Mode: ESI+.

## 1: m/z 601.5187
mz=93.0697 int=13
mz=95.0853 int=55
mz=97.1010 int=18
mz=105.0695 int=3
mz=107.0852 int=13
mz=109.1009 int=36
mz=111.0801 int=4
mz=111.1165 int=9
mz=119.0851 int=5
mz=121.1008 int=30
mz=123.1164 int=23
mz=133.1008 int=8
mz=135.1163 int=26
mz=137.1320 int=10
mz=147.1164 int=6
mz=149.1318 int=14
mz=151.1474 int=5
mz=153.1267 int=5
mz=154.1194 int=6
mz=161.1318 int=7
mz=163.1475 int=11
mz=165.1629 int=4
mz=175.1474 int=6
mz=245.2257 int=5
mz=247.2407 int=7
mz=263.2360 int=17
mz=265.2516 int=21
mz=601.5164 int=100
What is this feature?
C39H69O4+; most likely C39H70O5 as [M+H-H2O]+. No structure assigned. (p = 0.83). Elutes at 2781 s.
Peak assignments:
  601.5164 C39H69O4+ (precursor)
  265.2516 C18H33O+
  263.2360 C18H31O+
  247.2407 C18H31+
  245.2257 C18H29+
  175.1474 C13H19+
  165.1629 C12H21+
  163.1475 C12H19+
  161.1318 C12H17+
  153.1267 C10H17O+
  151.1474 C11H19+
  149.1318 C11H17+
  147.1164 C11H15+
  137.1320 C10H17+
  135.1163 C10H15+
  133.1008 C10H13+
  123.1164 C9H15+
  121.1008 C9H13+
  119.0851 C9H11+
  111.1165 C8H15+
  111.0801 C7H11O+
  109.1009 C8H13+
  107.0852 C8H11+
  105.0695 C8H9+
  97.1010 C7H13+
  95.0853 C7H11+
  93.0697 C7H9+

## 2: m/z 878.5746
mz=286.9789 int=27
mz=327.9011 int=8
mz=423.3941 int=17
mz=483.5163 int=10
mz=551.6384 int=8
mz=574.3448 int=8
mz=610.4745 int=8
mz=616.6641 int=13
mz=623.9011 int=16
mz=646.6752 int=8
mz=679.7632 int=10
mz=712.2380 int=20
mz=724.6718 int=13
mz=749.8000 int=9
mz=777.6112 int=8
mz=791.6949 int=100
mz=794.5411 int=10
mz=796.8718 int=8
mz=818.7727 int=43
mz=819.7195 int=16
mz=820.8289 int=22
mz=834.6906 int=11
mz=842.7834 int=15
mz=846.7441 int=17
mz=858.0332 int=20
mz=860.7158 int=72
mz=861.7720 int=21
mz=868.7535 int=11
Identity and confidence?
Tentative composition C45H85NO13P+. Some main peaks are unassigned, so the spectrum may be mixed. Elutes at 2783 s.

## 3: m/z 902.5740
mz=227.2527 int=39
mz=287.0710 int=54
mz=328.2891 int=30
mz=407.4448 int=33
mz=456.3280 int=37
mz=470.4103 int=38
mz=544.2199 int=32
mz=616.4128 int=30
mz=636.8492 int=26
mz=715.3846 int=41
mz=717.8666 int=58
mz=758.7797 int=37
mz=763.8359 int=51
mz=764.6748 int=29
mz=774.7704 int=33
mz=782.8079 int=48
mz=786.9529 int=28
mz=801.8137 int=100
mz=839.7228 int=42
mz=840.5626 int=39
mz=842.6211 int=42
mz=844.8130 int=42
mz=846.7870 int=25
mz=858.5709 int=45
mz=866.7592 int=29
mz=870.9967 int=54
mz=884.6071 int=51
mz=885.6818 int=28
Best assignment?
Tentative composition C47H85NO13P+. A better scan would help confirm this. Elutes at 2789 s.

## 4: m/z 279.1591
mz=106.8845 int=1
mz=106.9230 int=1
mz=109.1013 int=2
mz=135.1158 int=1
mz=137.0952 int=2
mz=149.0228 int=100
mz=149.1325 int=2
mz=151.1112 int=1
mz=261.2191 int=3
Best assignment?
[M+H]+ of C16H22O4; a weak lead is Dibutyl phthalate, CCCCOC(=O)c1ccccc1C(=O)OCCCC or something close to it. Class: Benzene and substituted derivatives. (p = 0.52). Elutes at 2797 s.
Structure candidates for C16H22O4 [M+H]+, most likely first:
  0.52 Dibutyl phthalate, CCCCOC(=O)c1ccccc1C(=O)OCCCC
  0.07 Diisobutyl phthalate, CC(C)COC(=O)c1ccccc1C(=O)OCC(C)C
  0.05 MEHP, CCCCC(CC)COC(=O)c1ccccc1C(=O)O
  0.36 something else
Peak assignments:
  149.0228 C8H5O3+

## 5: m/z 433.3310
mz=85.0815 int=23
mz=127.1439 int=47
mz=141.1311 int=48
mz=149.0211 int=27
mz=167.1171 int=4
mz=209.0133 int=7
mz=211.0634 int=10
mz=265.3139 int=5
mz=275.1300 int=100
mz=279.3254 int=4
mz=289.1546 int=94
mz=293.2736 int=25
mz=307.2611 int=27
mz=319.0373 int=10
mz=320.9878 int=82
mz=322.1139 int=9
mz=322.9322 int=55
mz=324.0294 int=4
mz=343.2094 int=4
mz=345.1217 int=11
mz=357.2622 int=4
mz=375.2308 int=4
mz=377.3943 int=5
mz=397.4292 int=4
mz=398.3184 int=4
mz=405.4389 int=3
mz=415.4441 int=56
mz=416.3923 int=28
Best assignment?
Tentative composition C27H45O4+. Some main peaks are unassigned, so the spectrum may be mixed. Elutes at 2810 s.

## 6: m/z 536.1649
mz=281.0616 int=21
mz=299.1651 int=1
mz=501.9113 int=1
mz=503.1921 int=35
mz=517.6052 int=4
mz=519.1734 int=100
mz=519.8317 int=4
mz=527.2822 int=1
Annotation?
Likely siloxane background ion. A better scan would help confirm this. (p = 0.93). Elutes at 2817 s.

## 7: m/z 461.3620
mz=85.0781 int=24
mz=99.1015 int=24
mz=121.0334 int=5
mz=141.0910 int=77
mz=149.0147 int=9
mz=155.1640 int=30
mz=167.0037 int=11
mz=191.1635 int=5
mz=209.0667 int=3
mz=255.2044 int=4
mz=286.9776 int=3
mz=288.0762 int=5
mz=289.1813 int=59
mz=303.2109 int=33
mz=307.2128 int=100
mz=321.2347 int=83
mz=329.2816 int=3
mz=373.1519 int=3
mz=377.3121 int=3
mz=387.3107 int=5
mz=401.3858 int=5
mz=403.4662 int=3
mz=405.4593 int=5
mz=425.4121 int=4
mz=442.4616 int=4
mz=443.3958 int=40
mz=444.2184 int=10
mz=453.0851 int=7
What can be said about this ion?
Ion formula C29H49O4+; adduct and structure open. A better scan would help confirm this. Some main peaks are unassigned, so the spectrum may be mixed. Elutes at 2818 s.

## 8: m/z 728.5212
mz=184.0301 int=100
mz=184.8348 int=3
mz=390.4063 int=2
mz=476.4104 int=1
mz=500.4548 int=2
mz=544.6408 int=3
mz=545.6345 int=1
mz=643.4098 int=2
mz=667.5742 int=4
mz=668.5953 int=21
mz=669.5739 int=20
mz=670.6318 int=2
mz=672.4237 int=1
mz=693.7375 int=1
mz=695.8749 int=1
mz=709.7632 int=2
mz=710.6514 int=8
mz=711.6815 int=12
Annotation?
C40H75NO8P+; most likely C40H74NO8P as [M+H]+. No structure assigned. A better scan would help confirm this. (p = 0.73). Elutes at 2821 s.

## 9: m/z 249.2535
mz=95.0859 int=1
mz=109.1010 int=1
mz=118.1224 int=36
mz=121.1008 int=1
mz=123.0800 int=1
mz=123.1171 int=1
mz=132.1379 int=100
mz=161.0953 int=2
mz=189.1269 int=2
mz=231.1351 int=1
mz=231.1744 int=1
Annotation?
Low-mass fragments fit 132.1379 C7H18NO+, 118.1224 C6H16NO+. Elutes at 2823 s.

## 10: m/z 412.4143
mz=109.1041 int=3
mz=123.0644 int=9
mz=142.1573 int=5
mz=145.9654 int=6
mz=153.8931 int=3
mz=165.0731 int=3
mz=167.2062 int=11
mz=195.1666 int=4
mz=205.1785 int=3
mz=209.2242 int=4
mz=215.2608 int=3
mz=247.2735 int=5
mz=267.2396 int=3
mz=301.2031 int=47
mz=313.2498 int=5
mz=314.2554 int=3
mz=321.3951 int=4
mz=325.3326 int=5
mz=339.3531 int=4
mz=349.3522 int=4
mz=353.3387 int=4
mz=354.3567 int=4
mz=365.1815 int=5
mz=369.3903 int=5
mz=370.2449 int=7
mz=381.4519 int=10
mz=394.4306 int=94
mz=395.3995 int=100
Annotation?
Tentative composition C26H54NO2+. Some main peaks are unassigned, so the spectrum may be mixed. Elutes at 2825 s.

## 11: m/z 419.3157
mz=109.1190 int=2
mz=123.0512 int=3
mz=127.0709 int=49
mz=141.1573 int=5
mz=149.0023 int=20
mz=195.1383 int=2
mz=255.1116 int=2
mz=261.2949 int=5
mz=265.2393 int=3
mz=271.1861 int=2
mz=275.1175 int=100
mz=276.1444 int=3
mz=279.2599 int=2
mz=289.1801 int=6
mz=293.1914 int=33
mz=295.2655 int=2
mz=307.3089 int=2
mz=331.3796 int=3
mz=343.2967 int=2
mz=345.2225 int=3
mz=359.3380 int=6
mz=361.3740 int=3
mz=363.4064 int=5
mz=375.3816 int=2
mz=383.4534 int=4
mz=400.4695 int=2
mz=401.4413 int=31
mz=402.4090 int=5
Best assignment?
Ion formula C26H43O4+; adduct and structure open. A better scan would help confirm this. Some main peaks are unassigned, so the spectrum may be mixed. Elutes at 2834 s.

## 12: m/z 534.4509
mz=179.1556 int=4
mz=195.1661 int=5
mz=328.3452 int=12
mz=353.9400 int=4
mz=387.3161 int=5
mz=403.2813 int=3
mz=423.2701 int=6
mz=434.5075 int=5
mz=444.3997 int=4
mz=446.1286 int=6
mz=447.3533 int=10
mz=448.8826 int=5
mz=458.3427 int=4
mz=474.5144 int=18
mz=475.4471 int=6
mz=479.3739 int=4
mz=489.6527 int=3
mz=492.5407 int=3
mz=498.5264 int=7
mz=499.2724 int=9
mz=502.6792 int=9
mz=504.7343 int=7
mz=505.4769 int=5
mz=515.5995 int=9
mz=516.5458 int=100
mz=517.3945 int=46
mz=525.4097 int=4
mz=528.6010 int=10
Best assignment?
Tentative composition C33H60NO4+. A better scan would help confirm this. Elutes at 2837 s.

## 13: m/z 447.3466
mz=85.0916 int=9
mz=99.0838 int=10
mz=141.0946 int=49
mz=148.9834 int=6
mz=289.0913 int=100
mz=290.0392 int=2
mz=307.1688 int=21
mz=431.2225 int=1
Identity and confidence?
Tentative composition C28H47O4+. Some main peaks are unassigned, so the spectrum may be mixed. Elutes at 2844 s.

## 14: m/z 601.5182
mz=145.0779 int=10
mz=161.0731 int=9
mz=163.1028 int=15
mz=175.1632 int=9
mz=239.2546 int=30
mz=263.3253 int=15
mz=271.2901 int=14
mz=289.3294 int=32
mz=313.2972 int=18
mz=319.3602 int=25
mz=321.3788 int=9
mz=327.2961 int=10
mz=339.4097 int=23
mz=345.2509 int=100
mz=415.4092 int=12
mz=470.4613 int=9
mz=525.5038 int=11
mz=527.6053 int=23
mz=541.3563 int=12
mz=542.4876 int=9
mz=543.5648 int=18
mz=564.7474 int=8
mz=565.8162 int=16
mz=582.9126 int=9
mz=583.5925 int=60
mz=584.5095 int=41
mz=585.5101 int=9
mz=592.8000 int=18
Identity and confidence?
Ion formula C39H69O4+; adduct and structure open. A better scan would help confirm this. Elutes at 2845 s.

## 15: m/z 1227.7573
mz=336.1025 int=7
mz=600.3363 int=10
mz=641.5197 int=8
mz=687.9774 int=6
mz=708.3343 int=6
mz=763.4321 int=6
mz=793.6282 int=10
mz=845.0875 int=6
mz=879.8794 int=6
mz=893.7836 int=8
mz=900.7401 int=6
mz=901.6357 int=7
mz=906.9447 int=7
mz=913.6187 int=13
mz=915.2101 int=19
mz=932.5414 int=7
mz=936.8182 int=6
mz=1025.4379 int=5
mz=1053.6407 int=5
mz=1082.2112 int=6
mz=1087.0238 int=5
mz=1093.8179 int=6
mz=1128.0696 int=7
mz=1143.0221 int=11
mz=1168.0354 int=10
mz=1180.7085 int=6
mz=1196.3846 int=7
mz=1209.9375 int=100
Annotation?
Tentative composition C60H111N2O23+. This ion alone may not settle the call. Some main peaks are unassigned, so the spectrum may be mixed. Elutes at 2847 s.

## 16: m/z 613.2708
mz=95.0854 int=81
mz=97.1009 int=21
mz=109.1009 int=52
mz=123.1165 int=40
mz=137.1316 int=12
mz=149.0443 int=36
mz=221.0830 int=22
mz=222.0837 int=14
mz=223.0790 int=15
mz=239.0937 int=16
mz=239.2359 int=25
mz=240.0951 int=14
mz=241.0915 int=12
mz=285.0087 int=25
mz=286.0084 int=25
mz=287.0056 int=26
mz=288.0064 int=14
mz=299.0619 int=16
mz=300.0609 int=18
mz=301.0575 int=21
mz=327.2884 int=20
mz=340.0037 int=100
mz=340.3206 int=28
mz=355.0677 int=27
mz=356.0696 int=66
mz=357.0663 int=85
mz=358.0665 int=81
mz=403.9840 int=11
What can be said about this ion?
Low-mass fragments fit 137.1316 C10H17+, 123.1165 C9H15+, 109.1009 C8H13+, 97.1009 C7H13+, 95.0854 C7H11+. Elutes at 2847 s.

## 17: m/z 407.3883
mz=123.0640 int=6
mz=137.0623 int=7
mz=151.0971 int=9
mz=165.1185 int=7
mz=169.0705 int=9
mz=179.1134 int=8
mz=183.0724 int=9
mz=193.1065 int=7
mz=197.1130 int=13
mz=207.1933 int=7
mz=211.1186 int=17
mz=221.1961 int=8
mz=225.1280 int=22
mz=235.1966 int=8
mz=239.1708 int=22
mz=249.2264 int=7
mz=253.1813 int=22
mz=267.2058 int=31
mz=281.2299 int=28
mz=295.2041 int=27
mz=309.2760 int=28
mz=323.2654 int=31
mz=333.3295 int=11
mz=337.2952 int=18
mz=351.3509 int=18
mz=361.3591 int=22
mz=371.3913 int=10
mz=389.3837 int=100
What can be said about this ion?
Tentative composition C27H51O2+. Some main peaks are unassigned, so the spectrum may be mixed. Elutes at 2853 s.

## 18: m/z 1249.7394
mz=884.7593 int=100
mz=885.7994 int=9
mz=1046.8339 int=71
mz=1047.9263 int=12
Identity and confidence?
[M+Na]+ of C60H110N2O23; a weak lead is CCCCCCCCCCCCCC=CC(O)C(COC1OC(CO)C(OC2OC(CO)C(OC3OC(CO)C(O)C(O)C3NC(C)=O)C(OC3OC(CO)C(O)C(O)C3O)C2O)C(O)C1O)NC(=O)CCCCCCCCCCCCCCC or something close to it. Class: Sphingolipids. A better scan would help confirm this. (p = 0.52). Elutes at 2855 s.

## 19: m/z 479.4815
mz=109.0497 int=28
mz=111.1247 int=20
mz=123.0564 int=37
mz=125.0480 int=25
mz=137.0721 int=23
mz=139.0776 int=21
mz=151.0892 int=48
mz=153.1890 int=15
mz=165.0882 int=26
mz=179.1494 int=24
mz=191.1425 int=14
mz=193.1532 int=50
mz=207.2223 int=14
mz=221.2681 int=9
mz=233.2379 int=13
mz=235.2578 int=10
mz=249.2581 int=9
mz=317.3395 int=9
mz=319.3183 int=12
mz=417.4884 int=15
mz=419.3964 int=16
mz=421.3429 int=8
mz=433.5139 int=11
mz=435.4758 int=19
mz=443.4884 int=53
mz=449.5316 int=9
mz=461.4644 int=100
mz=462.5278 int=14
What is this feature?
Tentative composition C32H63O2+. A better scan would help confirm this. Some main peaks are unassigned, so the spectrum may be mixed. Elutes at 2858 s.

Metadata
Organism: Homo sapiens
MS platform: LTQ Orbitrap Velos
Method: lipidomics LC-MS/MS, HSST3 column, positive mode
Treatment: mock infection (control)
Time: 12 h
Material: primary lung fibroblasts
Title: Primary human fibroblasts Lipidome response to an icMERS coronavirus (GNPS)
